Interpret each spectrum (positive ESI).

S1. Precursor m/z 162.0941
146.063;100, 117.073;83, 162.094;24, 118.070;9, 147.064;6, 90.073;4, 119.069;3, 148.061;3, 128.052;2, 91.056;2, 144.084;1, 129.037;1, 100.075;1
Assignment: Best ion formula, uncertain: C7H16NOS+. Confidence 0.63.
Fragment ions: 117.073 = C6H13S+ | 146.063 = C6H12NOS+ | 162.094 = precursor

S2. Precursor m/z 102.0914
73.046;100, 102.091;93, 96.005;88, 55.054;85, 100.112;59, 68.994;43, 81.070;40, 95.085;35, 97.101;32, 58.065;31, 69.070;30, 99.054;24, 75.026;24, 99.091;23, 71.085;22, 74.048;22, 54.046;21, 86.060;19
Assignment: Best ion formula, uncertain: C5H12NO+. Some main peaks are unassigned, so the spectrum may be mixed.

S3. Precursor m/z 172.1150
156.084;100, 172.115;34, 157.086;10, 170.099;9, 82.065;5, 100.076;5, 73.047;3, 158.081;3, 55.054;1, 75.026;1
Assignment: Best ion formula, uncertain: C9H18NS+. Confidence 0.72.
Fragment ions: 82.065 = C5H8N+ | 156.084 = C8H14NS+ | 172.115 = precursor

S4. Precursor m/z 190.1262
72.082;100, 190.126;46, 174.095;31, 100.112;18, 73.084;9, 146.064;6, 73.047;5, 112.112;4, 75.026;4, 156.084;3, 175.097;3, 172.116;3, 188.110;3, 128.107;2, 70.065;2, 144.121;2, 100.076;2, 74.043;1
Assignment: Ion C9H20NOS+, likely [M+H]+ of C9H19NOS; structure open. Confidence 0.73.
Candidates for C9H19NOS [M+H]+, with the chance of each: EPTC, CCCN(CCC)C(=O)SCC 35% | CSCCCNC(C)CC(C)=O (in silico) 5% | none of these 60%
Fragment ions: 72.082 = C4H10N+ | 100.112 = C6H14N+ | 112.112 = C7H14N+ | 146.064 = C6H12NOS+ | 174.095 = C8H16NOS+ | 190.126 = precursor

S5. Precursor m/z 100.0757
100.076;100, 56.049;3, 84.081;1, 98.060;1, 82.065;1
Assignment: Composition C5H10NO+; not identified further. Confidence 1.00.
Candidates for C5H11NO2 [M+H-H2O]+, with the chance of each: 5-aminopentanoate, NCCCCC(=O)O 30% | none of these 70%
Fragment ions: 56.049 = C3H6N+ | 82.065 = C5H8N+ | 100.076 = precursor

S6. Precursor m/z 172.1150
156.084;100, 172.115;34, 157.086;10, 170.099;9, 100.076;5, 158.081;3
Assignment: Best ion formula, uncertain: C9H18NS+. Confidence 0.72.
Fragment ions: 156.084 = C8H14NS+ | 172.115 = precursor

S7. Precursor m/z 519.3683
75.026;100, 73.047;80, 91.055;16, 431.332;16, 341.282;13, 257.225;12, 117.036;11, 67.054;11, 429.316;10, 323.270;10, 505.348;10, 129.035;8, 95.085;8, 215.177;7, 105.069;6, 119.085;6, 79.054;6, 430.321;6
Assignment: Best ion formula, uncertain: C31H51O6+. Some main peaks are unassigned, so the spectrum may be mixed.

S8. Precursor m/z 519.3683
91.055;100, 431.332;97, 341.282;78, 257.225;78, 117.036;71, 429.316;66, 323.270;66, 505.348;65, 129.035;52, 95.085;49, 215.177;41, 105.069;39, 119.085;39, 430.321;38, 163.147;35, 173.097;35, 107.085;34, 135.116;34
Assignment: Best ion formula, uncertain: C31H51O6+. Confidence 0.58.
Fragment ions: 91.055 = C7H7+ | 95.085 = C7H11+ | 105.069 = C8H9+ | 107.085 = C8H11+ | 119.085 = C9H11+ | 135.116 = C10H15+ | 163.147 = C12H19+ | 173.097 = C12H13O+ | 215.177 = C16H23+ | 257.225 = C19H29+ | 323.270 = C24H35+ | 341.282 = C24H37O+ | 429.316 = C31H41O+ | 505.348 = C30H49O6+

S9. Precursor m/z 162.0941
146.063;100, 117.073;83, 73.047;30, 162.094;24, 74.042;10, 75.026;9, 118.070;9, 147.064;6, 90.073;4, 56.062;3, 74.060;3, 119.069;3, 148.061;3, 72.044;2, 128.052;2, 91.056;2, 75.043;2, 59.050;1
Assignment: Best ion formula, uncertain: C7H16NOS+. Confidence 0.63.
Fragment ions: 75.026 = C3H7S+ | 117.073 = C6H13S+ | 146.063 = C6H12NOS+ | 162.094 = precursor
